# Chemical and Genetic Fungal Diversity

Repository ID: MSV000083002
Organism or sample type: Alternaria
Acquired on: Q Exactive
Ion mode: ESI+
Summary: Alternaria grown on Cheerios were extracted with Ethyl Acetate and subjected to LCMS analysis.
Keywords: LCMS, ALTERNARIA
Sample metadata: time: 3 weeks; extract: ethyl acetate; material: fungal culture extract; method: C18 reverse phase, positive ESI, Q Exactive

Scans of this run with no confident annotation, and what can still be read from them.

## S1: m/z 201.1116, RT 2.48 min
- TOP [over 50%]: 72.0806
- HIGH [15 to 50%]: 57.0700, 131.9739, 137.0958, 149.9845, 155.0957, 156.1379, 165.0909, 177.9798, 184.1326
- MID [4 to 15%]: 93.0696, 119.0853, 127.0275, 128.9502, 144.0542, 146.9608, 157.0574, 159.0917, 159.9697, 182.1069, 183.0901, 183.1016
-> Composition C10H17O4+; not identified further. A better scan would help confirm this.

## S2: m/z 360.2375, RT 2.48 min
- TOP [over 50%]: 146.1172 [C7H16NO2+], 360.2376 [C18H34NO6+ (precursor)]
- HIGH [15 to 50%]: 74.0962 [C4H12N+], 102.0910 [C5H12NO+], 116.1068 [C6H14NO+], 123.1164 [C9H15+], 220.1178 [C9H18NO5+], 260.1488 [C12H22NO5+], 278.0493
- MID [4 to 15%]: 81.0696 [C6H9+], 84.0804 [C5H10N+], 87.0439 [C4H7O2+], 95.0490 [C6H7O+], 95.0854 [C7H11+], 98.8924, 106.0859 [C4H12NO2+], 109.1008 [C8H13+], 115.0387 [C5H7O3+], 123.0444 [C7H7O2+], 159.0648 [C7H11O4+], 319.0767
-> C18H34NO6+; most likely C18H33NO6 as [M+H]+. No structure assigned. A better scan would help confirm this. Confidence 0.90.

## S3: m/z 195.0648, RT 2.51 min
- TOP [over 50%]: 125.0229 [C6H5O3+], 137.0593 [C8H9O2+], 153.0905
- HIGH [15 to 50%]: 81.0696 [C6H9+], 97.0281 [C5H5O2+], 109.0644 [C7H9O+], 111.0801 [C7H11O+], 115.0386 [C5H7O3+], 125.0593 [C7H9O2+], 139.0385 [C7H7O3+], 139.0749 [C8H11O2+], 142.0494, 180.1013, 181.0853
- MID [4 to 15%]: 57.0700, 83.0125 [C4H3O2+], 100.0390, 135.0801, 138.0910, 156.1015, 171.1010, 178.0857
-> C10H11O4+; most likely C10H10O4 as [M+H]+. No structure assigned. Confidence 0.80.
